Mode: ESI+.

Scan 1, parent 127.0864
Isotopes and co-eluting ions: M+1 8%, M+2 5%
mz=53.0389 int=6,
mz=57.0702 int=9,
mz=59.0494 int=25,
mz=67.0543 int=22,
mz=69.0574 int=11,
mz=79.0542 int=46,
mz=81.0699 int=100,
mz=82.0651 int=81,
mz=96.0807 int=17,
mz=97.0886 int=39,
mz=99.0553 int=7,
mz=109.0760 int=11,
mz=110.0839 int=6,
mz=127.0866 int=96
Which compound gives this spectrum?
Composition C6H11N2O+; not identified further. RT = 275 s

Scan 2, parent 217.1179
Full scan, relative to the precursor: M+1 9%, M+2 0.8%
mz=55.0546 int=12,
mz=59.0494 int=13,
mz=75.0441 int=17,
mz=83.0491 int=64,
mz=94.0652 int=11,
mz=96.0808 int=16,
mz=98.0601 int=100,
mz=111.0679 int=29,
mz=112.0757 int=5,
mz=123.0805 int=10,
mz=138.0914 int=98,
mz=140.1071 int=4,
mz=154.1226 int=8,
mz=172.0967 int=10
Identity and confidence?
Tentative composition C9H17N2O4+. The call may need more than this one scan. Estimated probability 0.69. RT = 289 s.
Peak assignments: 172.0967 = C8H14NO3+ | 140.1071 = C8H14NO+ | 138.0914 = C8H12NO+ | 123.0805 = C8H11O+ | 112.0757 = C6H10NO+ | 98.0601 = C5H8NO+ | 96.0808 = C6H10N+ | 94.0652 = C6H8N+ | 83.0491 = C5H7O+ | 75.0441 = C3H7O2+ | 59.0494 = C3H7O+ | 55.0546 = C4H7+

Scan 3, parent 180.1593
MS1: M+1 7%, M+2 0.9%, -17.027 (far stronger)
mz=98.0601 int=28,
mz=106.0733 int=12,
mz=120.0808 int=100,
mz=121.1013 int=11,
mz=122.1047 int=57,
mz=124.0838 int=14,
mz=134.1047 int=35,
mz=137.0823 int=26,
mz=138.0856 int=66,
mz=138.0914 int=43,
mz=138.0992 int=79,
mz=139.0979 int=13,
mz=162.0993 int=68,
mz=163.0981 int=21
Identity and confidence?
No confident match or formula. RT = 263 s

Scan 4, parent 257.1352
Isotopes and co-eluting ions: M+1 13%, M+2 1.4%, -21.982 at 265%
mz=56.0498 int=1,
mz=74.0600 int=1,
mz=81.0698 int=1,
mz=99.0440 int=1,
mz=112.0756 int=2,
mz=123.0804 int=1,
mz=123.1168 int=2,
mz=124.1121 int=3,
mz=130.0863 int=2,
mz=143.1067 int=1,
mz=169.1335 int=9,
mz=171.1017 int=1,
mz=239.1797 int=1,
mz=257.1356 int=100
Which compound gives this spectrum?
Composition C11H22NaO5+; not identified further. Another ion of the same compound would help confirm this. RT = 275 s

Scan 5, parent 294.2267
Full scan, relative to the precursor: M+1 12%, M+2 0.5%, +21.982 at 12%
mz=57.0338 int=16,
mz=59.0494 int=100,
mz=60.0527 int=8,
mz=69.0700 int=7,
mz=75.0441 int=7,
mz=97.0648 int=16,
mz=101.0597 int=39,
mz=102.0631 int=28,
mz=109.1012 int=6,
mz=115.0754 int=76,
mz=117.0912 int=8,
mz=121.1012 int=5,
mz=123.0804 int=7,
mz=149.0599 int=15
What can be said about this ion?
Tentative composition C14H32NO5+. Estimated probability 0.77. RT = 264 s.
Peak assignments: 123.0804 = C8H11O+ | 121.1012 = C9H13+ | 117.0912 = C6H13O2+ | 115.0754 = C6H11O2+ | 109.1012 = C8H13+ | 101.0597 = C5H9O2+ | 97.0648 = C6H9O+ | 75.0441 = C3H7O2+ | 69.0700 = C5H9+ | 59.0494 = C3H7O+ | 57.0338 = C3H5O+

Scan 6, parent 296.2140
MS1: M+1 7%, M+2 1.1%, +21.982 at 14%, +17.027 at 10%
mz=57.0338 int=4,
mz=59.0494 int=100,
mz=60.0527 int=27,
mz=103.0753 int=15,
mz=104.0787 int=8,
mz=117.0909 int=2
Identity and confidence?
Ion C14H31O6+, likely [M+H]+ of C14H30O6; structure open. Class: Organooxygen compounds. What was isolated is the M+1 isotope of that ion. Estimated probability 0.92. RT = 303 s

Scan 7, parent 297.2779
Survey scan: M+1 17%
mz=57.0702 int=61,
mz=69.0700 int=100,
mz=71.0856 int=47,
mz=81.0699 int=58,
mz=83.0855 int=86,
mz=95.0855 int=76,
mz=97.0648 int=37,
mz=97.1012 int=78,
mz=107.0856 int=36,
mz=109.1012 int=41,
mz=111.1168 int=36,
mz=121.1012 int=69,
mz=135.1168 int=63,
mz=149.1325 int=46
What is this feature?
Tentatively the lipid FA 18:1 methyl ester (C19H36O2, [M+H]+). Estimated probability 0.64. RT = 273 s.
Peak assignments: 149.1325 = C11H17+ | 135.1168 = C10H15+ | 121.1012 = C9H13+ | 111.1168 = C8H15+ | 109.1012 = C8H13+ | 107.0856 = C8H11+ | 97.1012 = C7H13+ | 97.0648 = C6H9O+ | 95.0855 = C7H11+ | 83.0855 = C6H11+ | 81.0699 = C6H9+ | 71.0856 = C5H11+ | 69.0700 = C5H9+ | 57.0702 = C4H9+

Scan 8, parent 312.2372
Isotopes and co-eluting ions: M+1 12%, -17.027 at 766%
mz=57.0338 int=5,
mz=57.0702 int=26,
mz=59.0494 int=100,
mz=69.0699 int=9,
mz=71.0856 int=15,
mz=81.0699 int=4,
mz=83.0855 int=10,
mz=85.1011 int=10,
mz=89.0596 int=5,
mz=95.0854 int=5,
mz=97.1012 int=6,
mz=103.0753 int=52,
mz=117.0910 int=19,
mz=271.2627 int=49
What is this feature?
Ion C14H34NO6+, likely [M+NH4]+ of C14H30O6; structure open. Class: Organooxygen compounds. Another ion of the same compound would help confirm this. Estimated probability 0.87. RT = 303 s.
Peak assignments: 117.0910 = C6H13O2+ | 103.0753 = C5H11O2+ | 97.1012 = C7H13+ | 95.0854 = C7H11+ | 89.0596 = C4H9O2+ | 85.1011 = C6H13+ | 83.0855 = C6H11+ | 81.0699 = C6H9+ | 71.0856 = C5H11+ | 69.0699 = C5H9+ | 59.0494 = C3H7O+ | 57.0702 = C4H9+ | 57.0338 = C3H5O+

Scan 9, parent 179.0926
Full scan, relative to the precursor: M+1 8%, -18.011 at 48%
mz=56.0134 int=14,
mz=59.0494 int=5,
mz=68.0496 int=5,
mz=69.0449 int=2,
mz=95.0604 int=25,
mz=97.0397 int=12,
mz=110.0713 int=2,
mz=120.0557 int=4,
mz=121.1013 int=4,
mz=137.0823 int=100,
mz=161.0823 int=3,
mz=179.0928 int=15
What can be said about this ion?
Ion C8H11N4O+, likely [M+H]+ of C8H10N4O; structure open. Estimated probability 0.90. RT = 284 s.
Peak assignments: 179.0928 = C8H11N4O+ precursor | 137.0823 = C6H9N4+ | 97.0397 = C4H5N2O+ | 95.0604 = C5H7N2+ | 68.0496 = C4H6N+ | 59.0494 = C3H7O+ | 56.0134 = C2H2NO+

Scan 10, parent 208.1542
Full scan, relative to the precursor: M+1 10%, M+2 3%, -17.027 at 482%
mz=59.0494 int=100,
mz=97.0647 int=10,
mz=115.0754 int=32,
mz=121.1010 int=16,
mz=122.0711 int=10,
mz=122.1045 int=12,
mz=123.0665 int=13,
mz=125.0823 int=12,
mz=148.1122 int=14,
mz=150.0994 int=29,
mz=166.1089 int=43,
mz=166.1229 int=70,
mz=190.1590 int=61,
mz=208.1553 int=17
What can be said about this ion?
Composition C9H22NO4+; not identified further. Another ion of the same compound would help confirm this. RT = 268 s

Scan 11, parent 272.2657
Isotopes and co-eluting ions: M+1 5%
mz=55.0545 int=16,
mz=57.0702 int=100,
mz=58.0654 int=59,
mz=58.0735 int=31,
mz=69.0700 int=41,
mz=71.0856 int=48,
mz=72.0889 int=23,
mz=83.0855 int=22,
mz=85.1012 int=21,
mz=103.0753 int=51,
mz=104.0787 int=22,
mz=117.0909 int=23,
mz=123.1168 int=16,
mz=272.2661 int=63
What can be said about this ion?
Ion C17H35O2+, likely [M+H]+ of C17H34O2; structure open. Class: Fatty Acyls. What was isolated is the M+1 isotope of that ion. Estimated probability 0.92. RT = 296 s

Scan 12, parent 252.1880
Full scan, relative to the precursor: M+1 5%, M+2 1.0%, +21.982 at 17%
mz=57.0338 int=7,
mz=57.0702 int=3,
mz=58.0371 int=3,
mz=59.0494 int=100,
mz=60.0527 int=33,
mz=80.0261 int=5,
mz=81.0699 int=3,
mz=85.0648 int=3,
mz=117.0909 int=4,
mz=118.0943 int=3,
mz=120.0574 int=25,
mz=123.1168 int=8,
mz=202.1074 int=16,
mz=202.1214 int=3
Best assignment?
Ion C12H27O5+, likely [M+H]+ of C12H26O5; structure open. Class: Organooxygen compounds. What was isolated is the M+1 isotope of that ion. Estimated probability 0.93. RT = 286 s

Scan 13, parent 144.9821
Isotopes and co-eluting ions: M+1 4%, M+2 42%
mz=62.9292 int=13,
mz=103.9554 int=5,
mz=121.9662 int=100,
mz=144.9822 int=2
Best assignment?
Reads as inorganic or metal-containing ion. Estimated probability 0.80. RT = 267 s

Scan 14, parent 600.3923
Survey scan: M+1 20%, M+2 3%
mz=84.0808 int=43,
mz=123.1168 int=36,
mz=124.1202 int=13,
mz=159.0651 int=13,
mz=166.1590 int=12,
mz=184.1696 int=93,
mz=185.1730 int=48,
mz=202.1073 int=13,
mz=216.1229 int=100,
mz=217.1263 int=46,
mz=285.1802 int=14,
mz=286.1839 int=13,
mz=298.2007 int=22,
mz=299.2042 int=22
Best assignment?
Low-mass fragments fit 166.1590 C11H20N+, 159.0651 C7H11O4+, 123.1168 C9H15+, 84.0808 C5H10N+. Commonly read as 84.0808 (lysine or pipecolate immonium), though other structures fit. RT = 289 s

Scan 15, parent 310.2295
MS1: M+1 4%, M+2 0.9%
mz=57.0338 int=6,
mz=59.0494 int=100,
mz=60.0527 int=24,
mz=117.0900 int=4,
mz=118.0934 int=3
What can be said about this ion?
Ion C15H33O6+, likely [M+H]+ of C15H32O6; structure open. Class: Organooxygen compounds. What was isolated is the M+1 isotope of that ion. Estimated probability 0.92. RT = 282 s

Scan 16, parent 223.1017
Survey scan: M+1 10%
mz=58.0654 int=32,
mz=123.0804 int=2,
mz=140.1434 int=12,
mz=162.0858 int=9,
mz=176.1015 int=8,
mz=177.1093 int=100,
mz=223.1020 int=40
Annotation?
Low-mass fragments fit 58.0654 C3H8N+. RT = 275 s

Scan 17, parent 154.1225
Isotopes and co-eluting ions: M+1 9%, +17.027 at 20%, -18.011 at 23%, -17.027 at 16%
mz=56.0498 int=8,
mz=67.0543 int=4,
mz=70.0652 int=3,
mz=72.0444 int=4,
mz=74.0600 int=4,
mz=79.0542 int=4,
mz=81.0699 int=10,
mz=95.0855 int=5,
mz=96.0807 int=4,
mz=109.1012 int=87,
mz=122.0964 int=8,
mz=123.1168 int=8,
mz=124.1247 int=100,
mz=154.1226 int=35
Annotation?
Tentative composition C9H16NO+. RT = 293 s

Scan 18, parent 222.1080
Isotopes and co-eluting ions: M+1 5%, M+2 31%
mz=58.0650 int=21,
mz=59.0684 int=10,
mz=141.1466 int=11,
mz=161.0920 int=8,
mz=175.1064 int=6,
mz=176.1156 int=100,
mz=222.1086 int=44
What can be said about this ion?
Tentative formulas, best first: C7H16N3O5+ (61% of fragment height). Low-mass fragments fit 161.0920 C6H13N2O3+, 58.0650 C3H8N+. RT = 279 s

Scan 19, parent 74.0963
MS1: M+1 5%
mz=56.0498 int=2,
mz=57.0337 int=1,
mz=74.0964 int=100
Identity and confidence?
Composition C4H12N+; not identified further. RT = 272 s

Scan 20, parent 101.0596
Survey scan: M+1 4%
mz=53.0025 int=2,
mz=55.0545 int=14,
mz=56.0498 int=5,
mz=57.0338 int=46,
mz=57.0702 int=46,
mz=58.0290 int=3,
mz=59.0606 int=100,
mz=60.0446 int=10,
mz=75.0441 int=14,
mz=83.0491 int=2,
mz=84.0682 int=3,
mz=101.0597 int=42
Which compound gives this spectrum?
Ion C5H9O2+, likely [M+H]+ of C5H8O2; structure open. Estimated probability 0.97. RT = 273 s.
Peak assignments: 101.0597 = C5H9O2+ precursor | 75.0441 = C3H7O2+ | 57.0702 = C4H9+ | 57.0338 = C3H5O+ | 55.0545 = C4H7+

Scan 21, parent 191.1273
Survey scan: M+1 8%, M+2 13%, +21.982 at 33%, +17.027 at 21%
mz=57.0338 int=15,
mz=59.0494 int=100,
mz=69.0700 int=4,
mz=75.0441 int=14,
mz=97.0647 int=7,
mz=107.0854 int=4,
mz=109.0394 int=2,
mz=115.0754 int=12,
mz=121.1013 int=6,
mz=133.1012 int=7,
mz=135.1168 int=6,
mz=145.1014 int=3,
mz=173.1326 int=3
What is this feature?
Ion C9H19O4+, likely [M+H]+ of C9H18O4; structure open. Estimated probability 0.81. RT = 266 s.
Peak assignments: 115.0754 = C6H11O2+ | 97.0647 = C6H9O+ | 75.0441 = C3H7O2+ | 69.0700 = C5H9+ | 59.0494 = C3H7O+ | 57.0338 = C3H5O+

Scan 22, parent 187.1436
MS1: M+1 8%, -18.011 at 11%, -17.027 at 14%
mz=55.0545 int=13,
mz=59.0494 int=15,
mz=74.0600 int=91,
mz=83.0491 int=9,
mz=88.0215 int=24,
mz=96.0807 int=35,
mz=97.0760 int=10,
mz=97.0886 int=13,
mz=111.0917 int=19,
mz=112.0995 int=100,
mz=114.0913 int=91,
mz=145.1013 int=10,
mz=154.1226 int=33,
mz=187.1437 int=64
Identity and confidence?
Ion C9H19N2O2+, likely [M+H]+ of C9H18N2O2; structure open. Estimated probability 0.89. RT = 277 s.
Peak assignments: 187.1437 = C9H19N2O2+ precursor | 114.0913 = C6H12NO+ | 111.0917 = C6H11N2+ | 97.0760 = C5H9N2+ | 96.0807 = C6H10N+ | 83.0491 = C5H7O+ | 74.0600 = C3H8NO+ | 59.0494 = C3H7O+ | 55.0545 = C4H7+
Possible structures for C9H18N2O2 [M+H]+ (probability): CC1(C)CC(=NO)CC(C)(C)N1O: 25% | 5-ethyl-3-hydroxy-2,2,4,4-tetramethyl-1-oxidoimidazol-1-ium, CCC1=[N+]([O-])C(C)(C)N(O)C1(C)C: 11% | 3-hydroxy-2,2,4,4,6-pentamethyl-1-oxido-5H-pyrimidin-1-ium, CC1=[N+]([O-])C(C)(C)N(O)C(C)(C)C1: 7% | CC1=[N+]([O-])C(C)C(C)N(O)C1(C)C: 5% | other: 52%

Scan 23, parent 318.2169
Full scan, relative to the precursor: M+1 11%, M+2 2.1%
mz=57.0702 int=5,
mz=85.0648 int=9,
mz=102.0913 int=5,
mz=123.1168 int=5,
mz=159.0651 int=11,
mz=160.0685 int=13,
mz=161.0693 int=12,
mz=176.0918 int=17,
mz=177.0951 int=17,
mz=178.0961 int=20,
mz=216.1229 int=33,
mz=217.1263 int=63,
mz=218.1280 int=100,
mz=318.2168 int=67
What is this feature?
Low-mass fragments fit 123.1168 C9H15+, 85.0648 C5H9O+. RT = 296 s

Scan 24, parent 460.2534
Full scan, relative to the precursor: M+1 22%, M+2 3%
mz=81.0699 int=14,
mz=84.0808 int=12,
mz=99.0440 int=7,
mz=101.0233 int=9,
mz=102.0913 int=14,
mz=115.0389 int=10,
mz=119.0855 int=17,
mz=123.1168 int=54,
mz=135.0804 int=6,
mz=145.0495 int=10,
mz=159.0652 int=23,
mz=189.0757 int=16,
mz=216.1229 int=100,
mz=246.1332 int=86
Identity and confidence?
Ion C22H38NO9+, likely [M+H]+ of C22H37NO9; structure open. Estimated probability 0.85. RT = 268 s.
Peak assignments: 246.1332 = C11H20NO5+ | 216.1229 = C10H18NO4+ | 189.0757 = C8H13O5+ | 159.0652 = C7H11O4+ | 145.0495 = C6H9O4+ | 135.0804 = C9H11O+ | 123.1168 = C9H15+ | 119.0855 = C9H11+ | 115.0389 = C5H7O3+ | 102.0913 = C5H12NO+ | 101.0233 = C4H5O3+ | 99.0440 = C5H7O2+ | 84.0808 = C5H10N+ | 81.0699 = C6H9+
Possible structures for C22H37NO9 [M+H]+ (probability): COC(=O)CCC(=O)OC1CC(C)(C)N(CCOC(=O)CCC(=O)OCCO)C(C)(C)C1 (in silico): 20% | other: 80%

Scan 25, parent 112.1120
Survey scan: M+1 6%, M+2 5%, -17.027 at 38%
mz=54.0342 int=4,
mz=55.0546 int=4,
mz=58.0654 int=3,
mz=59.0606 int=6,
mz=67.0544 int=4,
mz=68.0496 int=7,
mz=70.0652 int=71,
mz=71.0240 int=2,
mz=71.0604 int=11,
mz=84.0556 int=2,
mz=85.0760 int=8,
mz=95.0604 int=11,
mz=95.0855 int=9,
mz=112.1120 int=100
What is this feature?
Tentative composition C7H14N+. Estimated probability 0.74. RT = 263 s.
Peak assignments: 112.1120 = C7H14N+ precursor | 95.0855 = C7H11+ | 70.0652 = C4H8N+ | 68.0496 = C4H6N+ | 67.0544 = C5H7+ | 55.0546 = C4H7+ | 54.0342 = C3H4N+

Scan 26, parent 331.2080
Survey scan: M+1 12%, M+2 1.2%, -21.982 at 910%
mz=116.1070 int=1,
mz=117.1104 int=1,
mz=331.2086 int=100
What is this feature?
Tentative composition C15H32NaO6+. Another ion of the same compound would help confirm this. RT = 283 s

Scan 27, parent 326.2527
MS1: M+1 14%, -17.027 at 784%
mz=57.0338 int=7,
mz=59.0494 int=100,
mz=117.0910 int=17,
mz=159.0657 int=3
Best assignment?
Tentative composition C15H36NO6+. Estimated probability 0.89. RT = 284 s.
Peak assignments: 117.0910 = C6H13O2+ | 59.0494 = C3H7O+ | 57.0338 = C3H5O+

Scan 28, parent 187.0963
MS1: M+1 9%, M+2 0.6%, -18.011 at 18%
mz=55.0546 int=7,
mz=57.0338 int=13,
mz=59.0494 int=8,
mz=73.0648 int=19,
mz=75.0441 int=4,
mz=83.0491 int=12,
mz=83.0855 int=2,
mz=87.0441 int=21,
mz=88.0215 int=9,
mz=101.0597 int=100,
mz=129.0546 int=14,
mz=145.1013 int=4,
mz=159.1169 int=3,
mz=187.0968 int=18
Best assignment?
Tentative composition C9H15O4+. Estimated probability 0.85. RT = 261 s.
Peak assignments: 187.0968 = C9H15O4+ precursor | 129.0546 = C6H9O3+ | 101.0597 = C5H9O2+ | 87.0441 = C4H7O2+ | 83.0491 = C5H7O+ | 75.0441 = C3H7O2+ | 73.0648 = C4H9O+ | 59.0494 = C3H7O+ | 57.0338 = C3H5O+ | 55.0546 = C4H7+

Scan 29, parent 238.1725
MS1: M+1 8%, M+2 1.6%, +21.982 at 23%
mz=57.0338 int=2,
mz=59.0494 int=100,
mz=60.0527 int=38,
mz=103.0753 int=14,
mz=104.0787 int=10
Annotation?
Ion C11H25O5+, likely [M+H]+ of C11H24O5; structure open. Class: Organooxygen compounds. What was isolated is the M+1 isotope of that ion. Estimated probability 0.92. RT = 302 s

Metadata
Acquired on: Thermo Exactive Plus Orbitrap
Method: HILIC, positive mode
Run type: blank
Title: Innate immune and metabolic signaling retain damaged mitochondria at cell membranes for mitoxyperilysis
